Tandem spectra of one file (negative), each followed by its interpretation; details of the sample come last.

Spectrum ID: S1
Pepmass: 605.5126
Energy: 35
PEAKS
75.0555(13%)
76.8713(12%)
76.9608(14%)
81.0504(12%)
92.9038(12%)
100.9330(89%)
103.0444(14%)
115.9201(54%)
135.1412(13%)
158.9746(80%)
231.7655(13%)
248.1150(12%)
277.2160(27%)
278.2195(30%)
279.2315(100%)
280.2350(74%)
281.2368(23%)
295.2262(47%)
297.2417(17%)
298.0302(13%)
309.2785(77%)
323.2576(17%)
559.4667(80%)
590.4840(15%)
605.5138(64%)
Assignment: Neutral losses: C2H6O to 559.4667. No confident formula. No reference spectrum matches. It comes off at 5.9 min.

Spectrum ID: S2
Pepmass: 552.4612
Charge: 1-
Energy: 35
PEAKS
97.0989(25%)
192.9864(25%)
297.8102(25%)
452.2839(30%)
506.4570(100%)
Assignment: Composition C33H62NO5-; not identified further. Much of the strong signal is not assigned to this ion. It comes off at 6.0 min.

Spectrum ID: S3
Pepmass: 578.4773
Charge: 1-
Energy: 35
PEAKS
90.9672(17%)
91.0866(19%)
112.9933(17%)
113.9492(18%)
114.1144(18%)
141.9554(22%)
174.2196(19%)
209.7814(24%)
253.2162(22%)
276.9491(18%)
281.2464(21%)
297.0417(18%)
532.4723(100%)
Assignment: Tentative composition C35H64NO5-. It comes off at 6.0 min.

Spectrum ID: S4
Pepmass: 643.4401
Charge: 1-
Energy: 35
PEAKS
96.9491(8%)
137.0966(11%) C9H13O-
154.0314(8%)
165.0915(20%) C10H13O2-
181.0861(60%) C10H13O3-
193.1651(8%)
209.0814(24%) C11H13O4-
322.8011(9%)
406.2232(9%)
451.3777(100%) C28H51O4- loss of C7H12O6
479.3735(14%) C29H51O5- loss of C6H12O5
507.3197(14%) C25H47O10- loss of C10H16
597.3679(18%)
Assignment: Tentative composition C35H63O10-. Confidence 0.61. It comes off at 6.0 min.

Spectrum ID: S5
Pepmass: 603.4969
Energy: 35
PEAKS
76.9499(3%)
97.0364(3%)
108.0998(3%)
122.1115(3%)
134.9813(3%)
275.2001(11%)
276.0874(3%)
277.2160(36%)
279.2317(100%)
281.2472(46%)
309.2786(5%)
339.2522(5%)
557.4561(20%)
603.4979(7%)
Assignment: Neutral losses: C2H6O to 557.4561. Formula candidates: C38H67O5-, score 0.80. Under C38H67O5-: assigned ions: 557.4561 C36H61O4-, 339.2522 C20H35O4-, 309.2786 C20H37O2-, 281.2472 C18H33O2-, 279.2317 C18H31O2-, 277.2160 C18H29O2-, 275.2001 C18H27O2-. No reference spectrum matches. It comes off at 6.0 min.

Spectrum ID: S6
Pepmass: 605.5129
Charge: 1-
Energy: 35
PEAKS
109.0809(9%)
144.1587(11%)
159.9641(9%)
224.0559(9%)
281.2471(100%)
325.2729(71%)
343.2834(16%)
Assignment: Formula candidates: C38H69O5-, score 0.69; C33H69N2O7-, score 0.12. Under C38H69O5-: main product ions: 343.2834 C20H39O4-, 325.2729 C20H37O3-, 281.2471 C18H33O2-. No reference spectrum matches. It comes off at 6.0 min.

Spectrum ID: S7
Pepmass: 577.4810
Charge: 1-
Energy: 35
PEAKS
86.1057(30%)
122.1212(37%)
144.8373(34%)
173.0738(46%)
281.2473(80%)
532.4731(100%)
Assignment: Composition C36H65O5-; not identified further. This scan alone may not settle the call. Much of the strong signal is not assigned to this ion. It comes off at 6.0 min.

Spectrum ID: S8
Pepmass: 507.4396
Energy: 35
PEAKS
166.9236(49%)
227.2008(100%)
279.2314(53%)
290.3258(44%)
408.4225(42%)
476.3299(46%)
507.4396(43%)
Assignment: Composition C32H59O4-; not identified further. This scan alone may not settle the call. It comes off at 6.0 min.

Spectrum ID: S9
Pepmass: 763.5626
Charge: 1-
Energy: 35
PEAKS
106.0439(2%)
131.9391(2%)
168.0419(23%) C4H11NO4P-
223.1026(3%)
257.9670(3%)
352.3428(3%)
627.5181(44%)
703.5363(100%) C38H76N2O7P- loss of C2H4O2
703.6069(4%)
717.5688(15%)
763.5528(4%) precursor
Assignment: Probably SM 34:1;O3, C39H79N2O7P, as [M+HCOO]-. This scan alone may not settle the call. Confidence 0.72. It comes off at 6.0 min.

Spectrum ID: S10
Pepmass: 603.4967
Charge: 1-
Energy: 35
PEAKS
116.0412(7%)
161.8420(6%)
275.2003(31%)
277.2159(42%)
279.2317(100%)
281.2473(95%)
309.2785(15%)
311.2201(10%)
357.9451(7%)
431.2269(7%)
468.3171(7%)
469.1497(7%)
526.0787(7%)
544.9099(6%)
557.4545(23%) C34H62NaO4- loss of C2H6O
603.4995(15%) precursor
Assignment: Ion C36H68NaO5-, likely [M+Na-2H]- of C36H70O5; structure open. Another ion of the same compound would help confirm this. Confidence 0.88. It comes off at 6.1 min.

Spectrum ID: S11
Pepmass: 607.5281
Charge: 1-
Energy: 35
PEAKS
220.8019(9%)
228.9660(8%)
243.0746(8%)
244.8816(8%)
281.2473(100%) C18H33O2-
296.7239(9%)
308.3344(9%)
325.2734(71%) C20H37O3-
343.2842(13%) C20H39O4-
347.3680(9%) C25H47-
554.4926(9%)
607.5289(59%) precursor
Assignment: Tentative composition C38H71O5-. Confidence 0.71. It comes off at 6.1 min.

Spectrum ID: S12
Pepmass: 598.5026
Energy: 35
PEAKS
75.0218(15%)
167.8568(20%)
221.0949(17%)
533.5285(17%)
552.4984(100%) C34H66NO4- loss of CH2O2
Assignment: Tentative composition C35H68NO6-. Confidence 0.76. It comes off at 6.1 min.

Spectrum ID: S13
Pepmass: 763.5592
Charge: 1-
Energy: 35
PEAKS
136.1163(2%)
168.0419(20%) C4H11NO4P-
169.0454(3%)
197.0526(2%)
283.1988(2%)
352.1224(3%)
422.5089(3%)
527.8570(3%)
628.5208(17%)
699.4362(4%)
703.5356(7%) C38H76N2O7P- loss of C2H4O2
704.5399(100%)
718.5713(13%)
Assignment: Probably SM 34:1;O3, C39H79N2O7P, as [M+HCOO]-. Confidence 0.77. It comes off at 6.1 min.

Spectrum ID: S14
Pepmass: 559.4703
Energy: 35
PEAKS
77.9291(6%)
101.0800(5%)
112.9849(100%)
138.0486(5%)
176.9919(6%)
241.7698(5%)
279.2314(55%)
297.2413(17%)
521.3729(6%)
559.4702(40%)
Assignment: Composition C36H63O4-; not identified further. This scan alone may not settle the call. The spectrum may be mixed. It comes off at 6.1 min.

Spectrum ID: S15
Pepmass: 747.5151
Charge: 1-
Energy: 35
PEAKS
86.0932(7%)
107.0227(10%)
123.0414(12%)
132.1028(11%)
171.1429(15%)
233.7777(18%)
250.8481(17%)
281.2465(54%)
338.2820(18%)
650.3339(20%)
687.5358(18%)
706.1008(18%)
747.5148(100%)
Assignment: Composition C40H76O10P-; not identified further. This scan alone may not settle the call. The spectrum may be mixed. It comes off at 6.1 min.

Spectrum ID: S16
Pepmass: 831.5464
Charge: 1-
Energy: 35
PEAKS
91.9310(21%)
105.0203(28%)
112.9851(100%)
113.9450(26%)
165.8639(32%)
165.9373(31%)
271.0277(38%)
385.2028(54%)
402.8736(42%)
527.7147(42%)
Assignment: Tentative composition C41H81N2NaO11P-. Another ion of the same compound would help confirm this. It comes off at 6.1 min.

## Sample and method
Species: Homo sapiens
Mass spectrometer: Obitrap ID-X Tribrid
Clinical group: deceased body donor
Material: tibial bone
Method: HILIC, negative ESI, metabolomics
Decomposition stage: Skeletonised
Time: 872 days post-mortem
Title: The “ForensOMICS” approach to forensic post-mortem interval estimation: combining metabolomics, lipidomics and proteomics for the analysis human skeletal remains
